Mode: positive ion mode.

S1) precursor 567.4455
strong (>30%): 371.2267 [C16H35O9+ (loss of C14H28)]
medium (5-30%): 133.0859 [C6H13O3+] 177.1108 221.1412 283.1752 [C12H27O7+] 372.2298 373.2354
weak (<5%): 131.0681 188.0495 239.1430 265.1639 327.2010 [C14H31O8+] 386.1744 565.3089
ID: Ion formula probably C30H63O9+. RT = 459 s.
Structure candidates for C30H62O9 [M+H]+, most likely first: CCCCCCCCCCCCCCOCCOCCOCCOCCOCCOCCOCCOCCO 40%; something else 60%

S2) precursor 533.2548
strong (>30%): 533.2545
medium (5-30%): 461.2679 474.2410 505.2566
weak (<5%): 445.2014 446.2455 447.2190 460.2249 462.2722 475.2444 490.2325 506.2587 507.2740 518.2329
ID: Ion formula probably C33H33N4O3+. A better scan would help confirm this. RT = 529 s

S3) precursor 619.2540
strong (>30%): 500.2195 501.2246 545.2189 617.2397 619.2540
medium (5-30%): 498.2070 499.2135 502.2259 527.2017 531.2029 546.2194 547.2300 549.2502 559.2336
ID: Neutral losses: C2H4O2 to 559.2336. RT = 523 s

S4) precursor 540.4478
strong (>30%): 327.2021 [C14H31O8+] 540.4468 [C28H62NO8+ (precursor)]
medium (5-30%): 133.0853 177.1110 328.2043 523.4209 [C28H59O8+ (loss of NH3)]
weak (<5%): 221.1386 283.1732
ID: Ion C28H62NO8+, likely [M+NH4]+ of C28H58O8; structure open. A better scan would help confirm this. RT = 462 s.
Structure candidates for C28H58O8 [M+NH4]+, most likely first: CCCCCCCCCCCCCCOCCOCCOCCOCCOCCOCCOCCO 7%; CCCCCCCCCCCCC(C)OCCOCCOCCOCCOCCOCCOCCO (in silico) 3%; something else 90%

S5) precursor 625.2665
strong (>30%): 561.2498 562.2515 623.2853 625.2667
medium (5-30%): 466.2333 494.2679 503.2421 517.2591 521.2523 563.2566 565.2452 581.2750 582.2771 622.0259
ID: Ion C35H37N4O7+, likely [M+H]+ of C35H36N4O7; structure open. RT = 472 s

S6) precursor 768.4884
strong (>30%): 149.0598 [C9H9O2+] 768.4882 [C41H70NO12+ (precursor)]
medium (5-30%): 105.0333 [C7H5O+] 150.0636 165.0921 233.1879 259.2051 [C18H27O+] 313.2714 [C19H37O3+]
weak (<5%): 147.0809 [C10H11O+] 160.0872 188.0543 [C7H10NO5+] 214.1848 231.1726 277.2146 [C18H29O2+]
ID: Ion C41H70NO12+, likely [M+NH4]+ of C41H66O12; structure open. Class: Benzene and substituted derivatives. RT = 467 s.
Structure candidates for C41H66O12 [M+NH4]+, most likely first: CCCCCCCCc1ccc(OCCOCCOCCOCCOCCOCCOCCOCCOCCOCCOC(=O)c2ccccc2)cc1 46%; CC(C)(C)CC(C)(C)c1ccc(OCCOCCOCCOCCOCCOCCOCCOCCOCCOCCOC(=O)c2ccccc2)cc1 (in silico) 7%; something else 47%

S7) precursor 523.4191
strong (>30%): 327.2015 [C14H31O8+ (loss of C14H28)]
medium (5-30%): 133.0852 177.1123 239.1483 [C10H23O6+] 283.1705 328.2041
weak (<5%): 178.1157 196.1254 221.1403 222.1410 223.1445 265.1646
ID: Ion C28H59O8+, likely [M+H]+ of C28H58O8; structure open. RT = 462 s.
Structure candidates for C28H58O8 [M+H]+, most likely first: CCCCCCCCCCCCCCOCCOCCOCCOCCOCCOCCOCCO 38%; something else 62%

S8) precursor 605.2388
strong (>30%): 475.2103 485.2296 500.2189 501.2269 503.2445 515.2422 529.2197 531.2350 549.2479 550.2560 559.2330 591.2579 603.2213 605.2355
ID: Ion formula probably C35H33N4O6+. A better scan would help confirm this. RT = 493 s

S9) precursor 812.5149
strong (>30%): 149.0591 [C9H9O2+] 812.5150 [C43H74NO13+ (precursor)]
medium (5-30%): 131.0721 133.1037 145.1008 [C11H13+] 150.0628 193.0830 233.1894 [C16H25O+] 234.1920 313.2734 [C19H37O3+] 809.4716
weak (<5%): 165.0917 [C10H13O2+] 277.2129 394.1943
ID: Tentatively CCCCCCCCc1ccc(OCCOCCOCCOCCOCCOCCOCCOCCOCCOCCOCCOC(=O)c2ccccc2)cc1 (C43H70O13, [M+NH4]+). RT = 462 s.
Structure candidates for C43H70O13 [M+NH4]+, most likely first: CCCCCCCCc1ccc(OCCOCCOCCOCCOCCOCCOCCOCCOCCOCCOCCOC(=O)c2ccccc2)cc1 58%; CC(C)(C)CC(C)(C)c1ccc(OCCOCCOCCOCCOCCOCCOCCOCCOCCOCCOCCOC(=O)c2ccccc2)cc1 (in silico) 3%; something else 39%

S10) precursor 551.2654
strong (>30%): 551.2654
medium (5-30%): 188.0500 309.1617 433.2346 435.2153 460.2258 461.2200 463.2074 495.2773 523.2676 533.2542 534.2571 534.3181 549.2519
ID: Neutral losses: H2O to 533.2542, CO to 523.2676. RT = 485 s

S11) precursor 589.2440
strong (>30%): 589.2441 [C35H33N4O5+ (precursor)]
medium (5-30%): 484.2224 [C29H30N3O4+ (loss of C6H3NO)] 485.2315 486.2379 513.2278 [C33H29N4O2+ (loss of C2H4O3)] 514.2297 529.2210 [C33H29N4O3+ (loss of C2H4O2)] 533.2532 [C33H33N4O3+ (loss of C2O2)] 545.2518 [C34H33N4O3+ (loss of CO2)] 587.2280
weak (<5%): 457.2384 487.2403 502.2338 530.2261
ID: Ion C35H33N4O5+, likely [M+H]+ of C35H32N4O5; structure open. Class: Tetrapyrroles and derivatives. A better scan would help confirm this. RT = 526 s.
Structure candidates for C35H32N4O5 [M+H]+, most likely first: C=Cc1c(C)c2cc3nc(c4c5[nH]c(cc6nc(cc1[nH]2)C(C)=C6CC)c(C)c5C(=O)C4C(=O)OC)C(C=CC(=O)O)=C3C 31%; something else 69%

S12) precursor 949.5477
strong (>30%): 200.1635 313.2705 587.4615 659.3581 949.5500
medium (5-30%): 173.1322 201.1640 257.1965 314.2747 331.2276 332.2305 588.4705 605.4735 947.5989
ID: Low-mass fragments fit 173.1322 C13H17+. RT = 522 s

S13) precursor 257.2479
strong (>30%): 257.2473 [C16H33O2+ (precursor)]
medium (5-30%): 103.0756 [C5H11O2+ (loss of C11H22)] 117.0910 [C6H13O2+ (loss of C10H20)] 153.1267 159.1373 [C9H19O2+ (loss of C7H14)] 173.1529 [C10H21O2+ (loss of C6H12)]
weak (<5%): 101.0601 [C5H9O2+ (loss of C11H24)] 111.1174 [C8H15+ (loss of C8H18O2)] 121.1011 [C9H13+ (loss of C7H20O2)] 125.0950 [C8H13O+ (loss of C8H20O)] 135.1164 [C10H15+ (loss of C6H18O2)] 139.1108 [C9H15O+ (loss of C7H18O)] 149.1324 187.1675
ID: Ion formula probably C16H33O2+. RT = 522 s

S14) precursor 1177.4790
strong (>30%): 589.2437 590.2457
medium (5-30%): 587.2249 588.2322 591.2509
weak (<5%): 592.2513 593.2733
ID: Ion formula probably C70H65N8O10+. This ion alone may not settle the call. Some main peaks are unassigned, so the spectrum may be mixed. RT = 526 s

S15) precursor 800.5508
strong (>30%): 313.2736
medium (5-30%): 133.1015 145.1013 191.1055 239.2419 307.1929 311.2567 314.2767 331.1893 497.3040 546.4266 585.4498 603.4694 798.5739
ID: Low-mass fragments fit 145.1013 C11H13+, 133.1015 C10H13+. RT = 541 s

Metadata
Organism: Cyanobacteria
Mass spectrometer: maXis
Dataset: Cyanobacteria Plate 32 33 34
